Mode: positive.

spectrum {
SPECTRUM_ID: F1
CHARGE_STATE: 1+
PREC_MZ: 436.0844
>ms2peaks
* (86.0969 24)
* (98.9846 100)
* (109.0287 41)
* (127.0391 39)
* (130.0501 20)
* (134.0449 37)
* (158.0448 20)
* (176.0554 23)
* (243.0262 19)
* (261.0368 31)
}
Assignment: Fragments with one fitting formula: 158.0448 C6H8NO4+, 130.0501 C5H8NO3+, 127.0391 C6H7O3+, 109.0287 C6H5O2+, 86.0969 C5H12N+. Possible markers: 86.0969 (leucine or isoleucine immonium). Observed at 0.3 min.

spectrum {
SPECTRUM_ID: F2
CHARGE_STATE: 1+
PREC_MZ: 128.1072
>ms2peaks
* (58.0659 9) [C3H8N+ loss of C4H6O]
* (60.0452 26) [C2H6NO+ loss of C5H8]
* (69.0706 19) [C5H9+ loss of C2H5NO]
* (84.0450 58) [C4H6NO+ loss of C3H8]
* (88.0398 4)
* (97.0080 7)
* (100.0248 6)
* (100.0761 6) [C5H10NO+ loss of C2H4]
* (105.0037 4)
* (128.1071 100) [precursor]
}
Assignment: Tentative composition C7H14NO+. Observed at 0.5 min.

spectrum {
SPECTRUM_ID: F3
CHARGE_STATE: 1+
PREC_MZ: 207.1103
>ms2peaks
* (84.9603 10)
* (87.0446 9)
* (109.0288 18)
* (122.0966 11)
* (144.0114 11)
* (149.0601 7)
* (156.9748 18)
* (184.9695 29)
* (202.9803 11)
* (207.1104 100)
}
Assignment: Tentative composition C9H16N2NaO2+. Another ion of the same compound would help confirm this. Observed at 0.7 min.

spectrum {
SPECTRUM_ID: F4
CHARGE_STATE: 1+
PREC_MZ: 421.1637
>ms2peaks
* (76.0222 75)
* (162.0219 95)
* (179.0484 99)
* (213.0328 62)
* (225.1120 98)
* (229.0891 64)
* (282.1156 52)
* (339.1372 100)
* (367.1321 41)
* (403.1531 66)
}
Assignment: Losses from the precursor: H2O to 403.1531, 3 H2O to 367.1321. Formula candidates: C17H29N2O8S+ (91% of fragment height). Observed at 2.7 min.

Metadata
Source: Homo sapiens
Acquired on: Q Exactive
Study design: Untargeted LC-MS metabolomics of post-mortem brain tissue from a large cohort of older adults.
Sample metadata: material: brain tissue
Data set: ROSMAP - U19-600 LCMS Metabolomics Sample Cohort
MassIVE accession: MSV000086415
